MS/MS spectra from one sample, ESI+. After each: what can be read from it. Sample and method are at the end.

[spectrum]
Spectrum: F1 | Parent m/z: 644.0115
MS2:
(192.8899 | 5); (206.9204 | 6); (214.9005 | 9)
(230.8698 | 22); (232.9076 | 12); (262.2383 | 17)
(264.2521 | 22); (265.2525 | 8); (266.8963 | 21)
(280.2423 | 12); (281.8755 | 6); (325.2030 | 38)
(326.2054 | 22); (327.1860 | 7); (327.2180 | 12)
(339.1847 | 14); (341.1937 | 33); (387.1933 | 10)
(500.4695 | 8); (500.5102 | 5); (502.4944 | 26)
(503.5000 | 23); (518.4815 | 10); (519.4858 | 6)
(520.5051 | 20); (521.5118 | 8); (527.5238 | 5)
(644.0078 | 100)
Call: Likely inorganic or metal-containing ion. A better scan would help confirm this. Estimated probability 0.76. Elutes at 748 s.

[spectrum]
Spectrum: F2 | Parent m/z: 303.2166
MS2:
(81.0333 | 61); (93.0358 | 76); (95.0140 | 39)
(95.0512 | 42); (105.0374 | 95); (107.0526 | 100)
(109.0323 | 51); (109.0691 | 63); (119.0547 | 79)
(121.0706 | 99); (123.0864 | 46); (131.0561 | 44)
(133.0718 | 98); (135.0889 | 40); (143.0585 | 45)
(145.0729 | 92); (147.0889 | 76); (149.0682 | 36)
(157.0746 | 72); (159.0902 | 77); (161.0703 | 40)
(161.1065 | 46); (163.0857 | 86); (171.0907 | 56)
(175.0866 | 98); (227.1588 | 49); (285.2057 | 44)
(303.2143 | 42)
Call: Neutral losses: H2O to 285.2057. Low-mass fragments fit 81.0333 C5H5O+. No confident formula. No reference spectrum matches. Elutes at 752 s.

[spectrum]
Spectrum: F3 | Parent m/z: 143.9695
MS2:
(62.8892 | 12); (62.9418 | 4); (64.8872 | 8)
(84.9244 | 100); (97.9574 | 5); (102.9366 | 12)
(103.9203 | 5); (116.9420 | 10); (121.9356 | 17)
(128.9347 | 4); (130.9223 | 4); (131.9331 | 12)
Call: Likely inorganic or metal-containing ion. Estimated probability 0.80. Elutes at 741 s.

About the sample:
Organism or sample type: Sarcophyton glaucum
Acquired on: maXis
Sample: extract: dichloromethane-methanol (1:1); latitude and longitude as deposited: 7.08 N, 134.26 E; genotype: clade D; material: soft coral tissue, dried; method: C18 reverse phase, ESI positive, maXis
Project: Sarcophyton coral samples from Palau
Tags: coral
Repository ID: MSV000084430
